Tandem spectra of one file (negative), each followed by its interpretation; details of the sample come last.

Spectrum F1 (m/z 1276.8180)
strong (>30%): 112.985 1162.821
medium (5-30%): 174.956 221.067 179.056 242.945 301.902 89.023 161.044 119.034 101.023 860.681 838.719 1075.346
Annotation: Tentative composition C64H119NNaO22-. This ion alone may not settle the call. Retention time: 14.4 min. Collision energy 25.

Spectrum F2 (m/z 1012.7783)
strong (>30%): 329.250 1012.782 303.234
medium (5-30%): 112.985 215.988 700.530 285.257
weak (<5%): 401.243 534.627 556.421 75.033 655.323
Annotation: Likely formula C61H108NO8P ([M-H]-, ion C61H107NO8P-). Class: Glycerophospholipids. Retention time: 14.4 min. Collision energy 25.
Chance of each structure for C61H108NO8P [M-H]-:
CCCCC=CCCCCCCCCCCC=COCC(COP(=O)(O)OCCNC(=O)CCCCCCCCCCCCCCC)OC(=O)CCC=CCC=CCC=CCC=CCC=CCCCCC: 17%
CCCCCC=CCC=CCC=CCC=CCC=CCCC(=O)OC(COC=CCCCCCCCCCCCCCC)COP(=O)(O)OCCNC(=O)CCCCCCCC=CCCCCCCCC: 12%
not listed: 71%
Assigned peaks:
m/z 1012.782 C61H107NO8P- precursor
m/z 700.530 C39H75NO7P-
m/z 329.250 C22H33O2-
m/z 303.234 C20H31O2-

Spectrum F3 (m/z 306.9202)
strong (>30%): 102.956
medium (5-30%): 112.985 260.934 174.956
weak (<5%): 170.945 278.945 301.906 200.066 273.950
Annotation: Reads as inorganic or metal-containing ion. Retention time: 14.4 min. Collision energy 25.

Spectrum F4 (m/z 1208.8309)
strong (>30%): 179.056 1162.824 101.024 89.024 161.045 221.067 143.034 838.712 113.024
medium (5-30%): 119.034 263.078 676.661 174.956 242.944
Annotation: Tentative composition C63H118NO20-. A better scan would help confirm this. Retention time: 14.4 min. Collision energy 25.
Assigned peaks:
m/z 1162.824 C62H116NO18- loss of CH2O2
m/z 263.078 C10H15O8-
m/z 221.067 C8H13O7-
m/z 179.056 C6H11O6-
m/z 161.045 C6H9O5-
m/z 143.034 C6H7O4-
m/z 119.034 C4H7O4-
m/z 113.024 C5H5O3-

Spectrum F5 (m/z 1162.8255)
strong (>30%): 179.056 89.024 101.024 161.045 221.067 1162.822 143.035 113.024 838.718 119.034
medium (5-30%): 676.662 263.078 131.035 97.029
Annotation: Tentative composition C62H116NO18-. Retention time: 14.4 min. Collision energy 25.
Assigned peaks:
m/z 1162.822 C62H116NO18- precursor
m/z 838.718 C50H96NO8-
m/z 676.662 C44H86NO3-
m/z 263.078 C10H15O8-
m/z 221.067 C8H13O7-
m/z 179.056 C6H11O6-
m/z 161.045 C6H9O5-
m/z 143.035 C6H7O4-
m/z 131.035 C5H7O4-
m/z 97.029 C5H5O2-

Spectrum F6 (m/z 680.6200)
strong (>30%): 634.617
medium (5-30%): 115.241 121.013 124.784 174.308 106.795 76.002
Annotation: Tentative composition C42H82NO5-. A better scan would help confirm this. Retention time: 14.4 min. Collision energy 25.
Assigned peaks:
m/z 634.617 C41H80NO3- loss of CH2O2

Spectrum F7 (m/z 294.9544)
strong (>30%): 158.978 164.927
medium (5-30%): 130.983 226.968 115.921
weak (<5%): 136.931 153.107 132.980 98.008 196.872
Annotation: Reads as inorganic or metal-containing ion. Retention time: 14.4 min. Collision energy 25.

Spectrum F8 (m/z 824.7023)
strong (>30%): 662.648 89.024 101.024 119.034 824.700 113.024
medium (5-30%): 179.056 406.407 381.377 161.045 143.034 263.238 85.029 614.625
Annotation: Likely formula C49H95NO8 ([M-H]-, ion C49H94NO8-). Retention time: 14.5 min. Collision energy 25.

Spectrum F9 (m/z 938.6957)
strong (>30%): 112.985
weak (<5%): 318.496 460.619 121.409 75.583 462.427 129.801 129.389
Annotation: Ion formula C51H95F3NO10-; adduct and structure open. This ion alone may not settle the call. Retention time: 14.5 min. Collision energy 25.

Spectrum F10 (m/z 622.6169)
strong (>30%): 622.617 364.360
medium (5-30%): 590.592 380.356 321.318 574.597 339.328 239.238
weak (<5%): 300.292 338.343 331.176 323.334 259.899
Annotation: A weak lead: Cer 40:0;O2, C40H81NO3, [M-H]-. Retention time: 14.5 min. Collision energy 25.
Assigned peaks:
m/z 622.617 C40H80NO3- precursor
m/z 364.360 C24H46NO-
m/z 339.328 C22H43O2-
m/z 321.318 C22H41O-
m/z 300.292 C18H38NO2-
m/z 239.238 C16H31O-

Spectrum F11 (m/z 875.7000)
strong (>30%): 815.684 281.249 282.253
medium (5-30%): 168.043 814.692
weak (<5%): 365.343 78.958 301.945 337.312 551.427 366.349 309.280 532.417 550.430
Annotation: Tentative composition C49H97NO9P-. What was isolated is the M+1 isotope of that ion. Retention time: 14.5 min. Collision energy 25.

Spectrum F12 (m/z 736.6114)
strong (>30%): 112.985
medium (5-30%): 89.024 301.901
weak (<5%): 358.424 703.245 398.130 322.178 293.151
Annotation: Tentative composition C42H81F3NO5-. This ion alone may not settle the call. Retention time: 14.5 min. Collision energy 25.

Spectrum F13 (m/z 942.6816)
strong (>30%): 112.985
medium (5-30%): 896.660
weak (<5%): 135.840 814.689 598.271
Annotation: Tentative composition C50H98NNaO11P-. This ion alone may not settle the call. Retention time: 14.5 min. Collision energy 25.

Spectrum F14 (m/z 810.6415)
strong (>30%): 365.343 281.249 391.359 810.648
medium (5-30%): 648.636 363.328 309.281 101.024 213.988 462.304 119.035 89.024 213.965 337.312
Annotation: Likely formula C47H90NO7P ([M-H]-, ion C47H89NO7P-). Class: Glycerophospholipids. Retention time: 14.5 min. Collision energy 25.
Assigned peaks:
m/z 810.648 C47H89NO7P- precursor
m/z 391.359 C26H47O2-
m/z 365.343 C24H45O2-
m/z 363.328 C24H43O2-
m/z 337.312 C22H41O2-
m/z 309.281 C20H37O2-
m/z 281.249 C18H33O2-
m/z 119.035 C4H7O4-
m/z 89.024 C3H5O3-

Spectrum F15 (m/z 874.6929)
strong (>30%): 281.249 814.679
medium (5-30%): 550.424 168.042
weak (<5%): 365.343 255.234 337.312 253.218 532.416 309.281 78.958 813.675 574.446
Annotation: A weak lead: PC O-40:1, C48H96NO7P, [M+HCOO]-. Retention time: 14.5 min. Collision energy 25.
Assigned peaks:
m/z 550.424 C29H61NO6P-
m/z 365.343 C24H45O2-
m/z 281.249 C18H33O2-

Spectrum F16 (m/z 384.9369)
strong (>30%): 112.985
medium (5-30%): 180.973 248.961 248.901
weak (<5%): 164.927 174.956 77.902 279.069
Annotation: Probably not a sample metabolite as such: salt cluster ion, C6O6F9Na2-. Retention time: 14.5 min. Collision energy 25.

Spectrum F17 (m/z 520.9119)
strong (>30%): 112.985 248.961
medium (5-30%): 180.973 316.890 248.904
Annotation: Reads as inorganic or metal-containing ion. Retention time: 14.6 min. Collision energy 25.

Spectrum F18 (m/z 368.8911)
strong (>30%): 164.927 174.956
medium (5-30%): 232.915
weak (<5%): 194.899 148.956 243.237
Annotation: Reads as inorganic or metal-containing ion. Retention time: 14.6 min. Collision energy 25.

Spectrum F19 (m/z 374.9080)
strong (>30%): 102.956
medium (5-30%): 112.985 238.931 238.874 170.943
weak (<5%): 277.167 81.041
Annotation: Probably not a sample metabolite as such: salt cluster ion, C5H5O10ClNa5-. A better scan would help confirm this. Retention time: 14.6 min. Collision energy 25.

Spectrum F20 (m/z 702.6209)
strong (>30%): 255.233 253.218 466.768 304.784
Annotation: A weak lead: Cer 42:0;O3, C42H85NO4, [M+Cl]-. This ion alone may not settle the call. Retention time: 14.6 min. Collision energy 25.
Assigned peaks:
m/z 255.233 C16H31O2-
m/z 253.218 C16H29O2-

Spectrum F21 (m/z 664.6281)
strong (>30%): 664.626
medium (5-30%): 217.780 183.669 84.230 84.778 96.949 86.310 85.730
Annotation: Tentative composition C42H82NO4-. A better scan would help confirm this. Some main peaks are unassigned, so the spectrum may be mixed. Retention time: 14.6 min. Collision energy 25.

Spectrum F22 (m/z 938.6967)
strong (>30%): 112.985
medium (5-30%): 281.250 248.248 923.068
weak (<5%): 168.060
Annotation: Tentative composition C51H95F3NO10-. This ion alone may not settle the call. Retention time: 14.6 min. Collision energy 25.

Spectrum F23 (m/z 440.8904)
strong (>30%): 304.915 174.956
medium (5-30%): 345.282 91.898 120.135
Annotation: Reads as inorganic or metal-containing ion. Retention time: 14.6 min. Collision energy 25.

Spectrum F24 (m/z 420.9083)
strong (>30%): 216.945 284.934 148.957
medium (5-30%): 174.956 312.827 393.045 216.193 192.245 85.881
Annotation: Reads as inorganic or metal-containing ion. Retention time: 14.6 min. Collision energy 25.

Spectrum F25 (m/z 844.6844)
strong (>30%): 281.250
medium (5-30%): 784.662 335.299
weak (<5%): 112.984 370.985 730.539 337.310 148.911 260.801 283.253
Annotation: Tentative composition C48H95NO8P-. A better scan would help confirm this. Retention time: 14.7 min. Collision energy 25.
Assigned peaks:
m/z 784.662 C46H91NO6P- loss of C2H4O2
m/z 281.250 C18H33O2-

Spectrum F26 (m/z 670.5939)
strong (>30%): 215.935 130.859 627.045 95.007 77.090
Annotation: Ion formula C41H81ClNO3-; adduct and structure open. This ion alone may not settle the call. Some main peaks are unassigned, so the spectrum may be mixed. Retention time: 14.7 min. Collision energy 25.

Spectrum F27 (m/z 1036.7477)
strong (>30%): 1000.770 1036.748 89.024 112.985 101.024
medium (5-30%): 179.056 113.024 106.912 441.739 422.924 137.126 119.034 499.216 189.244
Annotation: Probably Hex2Cer 44:1;O2, C56H107NO13, as [M+Cl]-. Retention time: 14.7 min. Collision energy 25.
Assigned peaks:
m/z 1036.748 C56H107ClNO13- precursor
m/z 1000.770 C56H106NO13- loss of HCl
m/z 179.056 C6H11O6-
m/z 113.024 C5H5O3-
m/z 101.024 C4H5O3-
m/z 89.024 C3H5O3-

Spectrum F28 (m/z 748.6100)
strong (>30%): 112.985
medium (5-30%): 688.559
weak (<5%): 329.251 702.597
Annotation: Ion formula C43H83NNaO7-; adduct and structure open. This ion alone may not settle the call. Retention time: 14.7 min. Collision energy 25.

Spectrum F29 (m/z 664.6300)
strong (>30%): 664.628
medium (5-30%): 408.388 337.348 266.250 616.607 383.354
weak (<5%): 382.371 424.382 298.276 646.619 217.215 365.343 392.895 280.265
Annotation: Ion formula C42H82NO4-; adduct and structure open. Retention time: 14.7 min. Collision energy 25.
Assigned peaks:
m/z 664.628 C42H82NO4- precursor
m/z 616.607 C41H78NO2- loss of CH4O2
m/z 383.354 C24H47O3-
m/z 382.371 C24H48NO2-
m/z 365.343 C24H45O2-
m/z 337.348 C23H45O-
m/z 298.276 C18H36NO2-
m/z 280.265 C18H34NO-
m/z 266.250 C17H32NO-

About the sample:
Organism: Homo sapiens
MS platform: ABI Sciex 6600 TripleTOF
Sample: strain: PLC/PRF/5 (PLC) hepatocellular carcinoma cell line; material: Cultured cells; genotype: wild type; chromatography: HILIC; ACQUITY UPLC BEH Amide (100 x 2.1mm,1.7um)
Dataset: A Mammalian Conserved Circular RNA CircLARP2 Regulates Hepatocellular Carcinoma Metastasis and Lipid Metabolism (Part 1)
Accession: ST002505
